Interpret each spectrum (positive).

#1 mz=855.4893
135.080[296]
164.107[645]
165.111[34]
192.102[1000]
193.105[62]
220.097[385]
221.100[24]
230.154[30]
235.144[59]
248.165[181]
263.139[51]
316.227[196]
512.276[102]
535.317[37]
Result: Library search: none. Formula: undetermined. Low-mass fragments fit 164.107 C10H14NO+, 135.080 C9H11O+. It comes off at 6.7 min.

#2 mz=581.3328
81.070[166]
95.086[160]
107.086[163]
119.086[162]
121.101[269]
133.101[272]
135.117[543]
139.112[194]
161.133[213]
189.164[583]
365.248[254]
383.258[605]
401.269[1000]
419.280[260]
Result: Ion C31H49O10+, likely [M+H]+ of C31H48O10; structure open. Estimated probability 0.79. It comes off at 4.7 min.
Fragment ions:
- 81.070: C6H9+
- 95.086: C7H11+
- 107.086: C8H11+
- 119.086: C9H11+
- 135.117: C10H15+
- 139.112: C9H15O+
- 161.133: C12H17+
- 189.164: C14H21+
- 383.258: C25H35O3+ (loss of C6H14O7)
- 401.269: C25H37O4+ (loss of C6H12O6)
- 419.280: C25H39O5+ (loss of C6H10O5)

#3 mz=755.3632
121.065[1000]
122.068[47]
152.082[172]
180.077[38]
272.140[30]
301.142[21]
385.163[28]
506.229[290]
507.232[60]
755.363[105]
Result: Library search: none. Candidate ion formulas, none certain: C40H52N4NaO9+ 0.11. Low-mass fragments fit 152.082 C7H10N3O+, 121.065 C8H9O+. It comes off at 5.3 min.

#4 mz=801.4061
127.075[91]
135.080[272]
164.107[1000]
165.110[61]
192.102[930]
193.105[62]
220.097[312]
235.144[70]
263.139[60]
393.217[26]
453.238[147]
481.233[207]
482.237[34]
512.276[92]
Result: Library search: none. Formula: undetermined. Low-mass fragments fit 164.107 C10H14NO+, 135.080 C9H11O+, 127.075 C7H11O2+. It comes off at 5.7 min.

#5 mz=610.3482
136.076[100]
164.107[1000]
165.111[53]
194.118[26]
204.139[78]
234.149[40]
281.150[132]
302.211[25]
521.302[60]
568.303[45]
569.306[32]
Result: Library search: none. Candidate ion formulas, none certain: C34H48N3O7+ 0.23. Low-mass fragments fit 164.107 C10H14NO+, 136.076 C8H10NO+. It comes off at 6.5 min.

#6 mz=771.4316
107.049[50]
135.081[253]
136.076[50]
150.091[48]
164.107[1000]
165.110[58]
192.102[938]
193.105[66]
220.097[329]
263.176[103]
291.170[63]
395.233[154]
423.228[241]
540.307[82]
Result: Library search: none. Formula: undetermined. Low-mass fragments fit 164.107 C10H14NO+, 136.076 C8H10NO+, 135.081 C9H11O+. It comes off at 6.2 min.

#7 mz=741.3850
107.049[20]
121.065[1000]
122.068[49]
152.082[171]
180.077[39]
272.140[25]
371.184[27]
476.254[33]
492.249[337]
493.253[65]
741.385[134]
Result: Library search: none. Formula: undetermined. Low-mass fragments fit 152.082 C7H10N3O+, 121.065 C8H9O+. It comes off at 5.3 min.

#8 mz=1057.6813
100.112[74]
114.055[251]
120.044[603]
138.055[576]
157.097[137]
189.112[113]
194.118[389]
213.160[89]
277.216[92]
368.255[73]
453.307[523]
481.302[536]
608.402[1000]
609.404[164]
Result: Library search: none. Formula: undetermined. Low-mass fragments fit 157.097 C7H13N2O2+, 138.055 C7H8NO2+, 114.055 C5H8NO2+, 100.112 C6H14N+. It comes off at 5.7 min.

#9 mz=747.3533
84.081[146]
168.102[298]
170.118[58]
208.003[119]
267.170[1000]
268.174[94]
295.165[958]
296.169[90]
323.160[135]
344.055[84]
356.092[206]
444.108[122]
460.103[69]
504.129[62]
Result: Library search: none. Formula: undetermined. Low-mass fragments fit 170.118 C9H16NO2+, 84.081 C5H10N+. It comes off at 5.1 min.

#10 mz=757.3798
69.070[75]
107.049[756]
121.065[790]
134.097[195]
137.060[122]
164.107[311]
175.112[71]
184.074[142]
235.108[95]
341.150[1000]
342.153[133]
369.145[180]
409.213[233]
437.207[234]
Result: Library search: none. Formula: undetermined. Low-mass fragments fit 164.107 C10H14NO+, 137.060 C8H9O2+, 134.097 C9H12N+, 121.065 C8H9O+, 107.049 C7H7O+, 69.070 C5H9+. It comes off at 7.0 min.

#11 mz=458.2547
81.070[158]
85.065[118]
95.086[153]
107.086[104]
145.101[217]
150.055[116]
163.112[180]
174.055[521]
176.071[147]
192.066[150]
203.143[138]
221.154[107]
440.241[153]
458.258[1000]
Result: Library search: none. Candidate ion formulas, none certain: C26H36NO6+ 0.79; C21H41NNaO6S+ 0.10. Assuming C26H36NO6+: main product ions: 221.154 C14H21O2+, 203.143 C14H19O+, 192.066 C10H10NO3+, 176.071 C10H10NO2+, 174.055 C10H8NO2+, 163.112 C11H15O+, 150.055 C8H8NO2+, 145.101 C11H13+, 107.086 C8H11+, 95.086 C7H11+, 85.065 C5H9O+, 81.070 C6H9+. It comes off at 5.4 min.

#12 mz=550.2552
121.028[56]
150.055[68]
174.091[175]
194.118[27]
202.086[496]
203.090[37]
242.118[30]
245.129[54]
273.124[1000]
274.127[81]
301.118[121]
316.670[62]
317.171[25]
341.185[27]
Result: Ion formula probably C30H36N3O7+. Estimated probability 0.57. It comes off at 5.4 min.
Fragment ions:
- 121.028: C7H5O2+
- 150.055: C8H8NO2+
- 174.091: C11H12NO+
- 202.086: C12H12NO2+
- 245.129: C14H17N2O2+
- 273.124: C15H17N2O3+
- 301.118: C16H17N2O4+

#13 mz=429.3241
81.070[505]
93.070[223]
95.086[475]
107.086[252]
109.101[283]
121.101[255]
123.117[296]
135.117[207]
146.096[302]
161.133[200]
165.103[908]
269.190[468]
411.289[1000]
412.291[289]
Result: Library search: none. Formula: undetermined. Low-mass fragments fit 165.103 C9H13N2O+, 161.133 C12H17+, 146.096 C10H12N+, 135.117 C10H15+, 109.101 C8H13+, 107.086 C8H11+, 95.086 C7H11+, 93.070 C7H9+, 81.070 C6H9+. It comes off at 5.4 min.

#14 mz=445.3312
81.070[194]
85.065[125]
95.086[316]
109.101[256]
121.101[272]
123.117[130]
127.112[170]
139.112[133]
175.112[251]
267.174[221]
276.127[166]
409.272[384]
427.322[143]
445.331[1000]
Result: Ion C28H45O4+, likely [M+H]+ of C28H44O4; structure open. Class: Steroids and steroid derivatives. Estimated probability 0.82. It comes off at 5.1 min.
Fragment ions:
- 81.070: C6H9+
- 85.065: C5H9O+
- 95.086: C7H11+
- 109.101: C8H13+
- 127.112: C8H15O+
- 139.112: C9H15O+
- 175.112: C12H15O+
- 427.322: C28H43O3+ (loss of H2O)
- 445.331: C28H45O4+ (precursor)

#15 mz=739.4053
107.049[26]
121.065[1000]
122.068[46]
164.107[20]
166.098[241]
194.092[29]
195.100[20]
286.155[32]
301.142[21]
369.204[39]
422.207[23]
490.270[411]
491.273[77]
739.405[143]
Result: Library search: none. Formula: undetermined. Low-mass fragments fit 166.098 C8H12N3O+, 121.065 C8H9O+. It comes off at 6.2 min.

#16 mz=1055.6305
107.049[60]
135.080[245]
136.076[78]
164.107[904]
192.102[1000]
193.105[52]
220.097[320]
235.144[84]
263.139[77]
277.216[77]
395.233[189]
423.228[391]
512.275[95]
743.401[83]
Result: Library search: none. Formula: undetermined. Low-mass fragments fit 164.107 C10H14NO+, 136.076 C8H10NO+, 135.080 C9H11O+, 107.049 C7H7O+. It comes off at 6.8 min.

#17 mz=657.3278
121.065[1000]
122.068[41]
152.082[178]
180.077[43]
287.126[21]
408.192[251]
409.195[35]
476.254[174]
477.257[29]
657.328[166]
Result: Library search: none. Formula: undetermined. Low-mass fragments fit 152.082 C7H10N3O+, 121.065 C8H9O+. It comes off at 5.0 min.

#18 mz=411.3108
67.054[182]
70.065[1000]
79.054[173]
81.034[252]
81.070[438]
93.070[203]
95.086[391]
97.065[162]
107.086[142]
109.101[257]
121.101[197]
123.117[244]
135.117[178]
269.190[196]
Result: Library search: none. Formula: undetermined. Low-mass fragments fit 135.117 C10H15+, 109.101 C8H13+, 107.086 C8H11+, 97.065 C6H9O+, 95.086 C7H11+, 93.070 C7H9+, 81.070 C6H9+, 81.034 C5H5O+, 79.054 C6H7+, 70.065 C4H8N+, 67.054 C5H7+. Possible markers: 70.065 (proline immonium). It comes off at 5.4 min.

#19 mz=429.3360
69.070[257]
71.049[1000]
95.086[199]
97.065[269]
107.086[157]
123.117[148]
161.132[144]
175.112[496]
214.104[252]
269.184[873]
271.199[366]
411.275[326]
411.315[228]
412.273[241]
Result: Ion formula probably C28H45O3+. Estimated probability 0.86. It comes off at 6.9 min.
Fragment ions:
- 69.070: C5H9+
- 71.049: C4H7O+
- 95.086: C7H11+
- 97.065: C6H9O+
- 107.086: C8H11+
- 161.132: C12H17+
- 175.112: C12H15O+

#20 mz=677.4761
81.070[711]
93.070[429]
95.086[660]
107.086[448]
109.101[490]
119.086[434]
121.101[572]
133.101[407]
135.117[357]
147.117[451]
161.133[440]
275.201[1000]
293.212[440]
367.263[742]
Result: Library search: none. Candidate ion formulas, none certain: C36H70O9P+ 0.50. If right, neutral C36H69O9P, [M+H]+. Assuming C36H70O9P+: main product ions: 367.263 C25H35O2+, 293.212 C18H29O3+, 275.201 C18H27O2+, 161.133 C12H17+, 147.117 C11H15+, 135.117 C10H15+, 119.086 C9H11+, 109.101 C8H13+, 107.086 C8H11+, 95.086 C7H11+, 93.070 C7H9+, 81.070 C6H9+. It comes off at 6.6 min.

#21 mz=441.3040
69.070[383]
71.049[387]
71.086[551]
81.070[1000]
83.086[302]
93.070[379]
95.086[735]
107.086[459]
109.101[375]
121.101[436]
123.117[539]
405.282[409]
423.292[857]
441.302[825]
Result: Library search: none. Candidate ion formulas, none certain: C25H45O4S+ 0.51. Assuming C25H45O4S+: fragments: 423.292 C25H43O3S+, 405.282 C25H41O2S+, 109.101 C8H13+, 107.086 C8H11+, 95.086 C7H11+, 93.070 C7H9+, 83.086 C6H11+, 81.070 C6H9+, 71.086 C5H11+, 71.049 C4H7O+, 69.070 C5H9+. Neutral losses: H2O to 423.292, 2 H2O to 405.282. It comes off at 5.4 min.

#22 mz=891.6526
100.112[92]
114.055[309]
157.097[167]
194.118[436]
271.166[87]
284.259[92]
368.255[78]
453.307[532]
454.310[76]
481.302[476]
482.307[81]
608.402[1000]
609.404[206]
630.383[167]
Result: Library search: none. Formula: undetermined. Low-mass fragments fit 157.097 C7H13N2O2+, 114.055 C5H8NO2+, 100.112 C6H14N+. It comes off at 5.8 min.

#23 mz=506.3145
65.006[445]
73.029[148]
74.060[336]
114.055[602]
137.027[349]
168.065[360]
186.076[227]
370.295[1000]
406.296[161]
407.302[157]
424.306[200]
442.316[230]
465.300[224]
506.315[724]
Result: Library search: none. Candidate ion formulas, none certain: C25H48NO7S+ 0.70. If right, neutral C25H47NO7S, [M+H]+. Assuming C25H48NO7S+: main product ions: 442.316 C24H44NO6+, 424.306 C24H42NO5+, 406.296 C24H40NO4+, 370.295 C21H40NO4+, 186.076 C8H12NO4+, 168.065 C8H10NO3+, 137.027 C4H9O3S+, 114.055 C5H8NO2+, 74.060 C3H8NO+, 73.029 C3H5O2+, 65.006 CH5OS+. It comes off at 6.9 min.

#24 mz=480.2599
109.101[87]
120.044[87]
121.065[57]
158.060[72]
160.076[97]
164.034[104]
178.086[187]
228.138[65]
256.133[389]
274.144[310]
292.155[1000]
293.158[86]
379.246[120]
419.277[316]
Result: Ion formula probably C25H38NO8+. Estimated probability 0.51. It comes off at 5.1 min.
Fragment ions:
- 109.101: C8H13+
- 120.044: C7H6NO+
- 121.065: C8H9O+
- 158.060: C10H8NO+
- 160.076: C10H10NO+
- 164.034: C8H6NO3+
- 178.086: C10H12NO2+
- 228.138: C15H18NO+
- 256.133: C16H18NO2+
- 274.144: C16H20NO3+
- 292.155: C16H22NO4+ (loss of C9H16O4)

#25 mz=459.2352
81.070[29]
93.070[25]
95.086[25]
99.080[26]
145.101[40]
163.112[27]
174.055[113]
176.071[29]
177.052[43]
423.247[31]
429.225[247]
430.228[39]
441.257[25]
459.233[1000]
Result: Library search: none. Formula: undetermined. Neutral losses: CH2O to 429.225. Low-mass fragments fit 163.112 C11H15O+, 145.101 C11H13+, 99.080 C6H11O+, 95.086 C7H11+, 93.070 C7H9+, 81.070 C6H9+. It comes off at 4.9 min.

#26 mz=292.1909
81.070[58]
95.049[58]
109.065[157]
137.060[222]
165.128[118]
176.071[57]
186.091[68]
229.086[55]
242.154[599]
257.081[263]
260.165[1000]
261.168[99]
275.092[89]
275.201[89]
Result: Ion C17H26NO3+, likely [M+H]+ of C17H25NO3; structure open. Estimated probability 0.84. It comes off at 6.8 min.
Fragment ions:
- 81.070: C6H9+
- 95.049: C6H7O+ (loss of C11H19NO2)
- 109.065: C7H9O+ (loss of C10H17NO2)
- 137.060: C8H9O2+ (loss of C9H17NO)
- 165.128: C11H17O+ (loss of C6H9NO2)
- 176.071: C10H10NO2+ (loss of C7H16O)
- 242.154: C16H20NO+ (loss of CH6O2)
- 260.165: C16H22NO2+ (loss of CH4O)

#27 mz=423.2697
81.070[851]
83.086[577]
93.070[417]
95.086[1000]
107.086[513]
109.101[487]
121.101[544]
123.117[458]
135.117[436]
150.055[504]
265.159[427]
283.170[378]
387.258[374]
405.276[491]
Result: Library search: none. Formula: undetermined. Low-mass fragments fit 135.117 C10H15+, 109.101 C8H13+, 107.086 C8H11+, 95.086 C7H11+, 93.070 C7H9+, 83.086 C6H11+, 81.070 C6H9+. It comes off at 5.0 min.

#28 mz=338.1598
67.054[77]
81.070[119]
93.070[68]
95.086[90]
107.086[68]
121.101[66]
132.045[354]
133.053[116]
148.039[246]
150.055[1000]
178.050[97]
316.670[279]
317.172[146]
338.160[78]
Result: Ion C17H24NO6+, likely [M+H]+ of C17H23NO6; structure open. Estimated probability 0.74. It comes off at 5.7 min.
Fragment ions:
- 67.054: C5H7+
- 81.070: C6H9+
- 93.070: C7H9+
- 95.086: C7H11+
- 107.086: C8H11+
- 132.045: C8H6NO+
- 133.053: C8H7NO+•
- 148.039: C8H6NO2+ (loss of C9H18O4)
- 150.055: C8H8NO2+ (loss of C9H16O4)
- 178.050: C9H8NO3+ (loss of C8H16O3)
- 338.160: C17H24NO6+ (precursor)

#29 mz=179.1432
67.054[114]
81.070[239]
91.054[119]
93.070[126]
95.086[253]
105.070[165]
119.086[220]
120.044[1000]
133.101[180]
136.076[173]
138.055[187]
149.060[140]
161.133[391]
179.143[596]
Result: Ion formula C12H19O+; adduct and structure open. Estimated probability 1.00. It comes off at 4.6 min.
Fragment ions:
- 67.054: C5H7+ (loss of C7H12O)
- 81.070: C6H9+ (loss of C6H10O)
- 91.054: C7H7+ (loss of C5H12O)
- 93.070: C7H9+ (loss of C5H10O)
- 95.086: C7H11+ (loss of C5H8O)
- 105.070: C8H9+ (loss of C4H10O)
- 119.086: C9H11+ (loss of C3H8O)
- 161.133: C12H17+ (loss of H2O)
- 179.143: C12H19O+ (precursor)

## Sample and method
Species: Alternaria
Acquired on: Q Exactive
Preparation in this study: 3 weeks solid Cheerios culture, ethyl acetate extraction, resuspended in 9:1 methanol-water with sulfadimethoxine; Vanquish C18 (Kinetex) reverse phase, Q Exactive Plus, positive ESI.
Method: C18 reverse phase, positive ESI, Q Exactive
Material: fungal culture extract
Time: 3 weeks
Extract: ethyl acetate
Project: Chemical and Genetic Fungal Diversity
MassIVE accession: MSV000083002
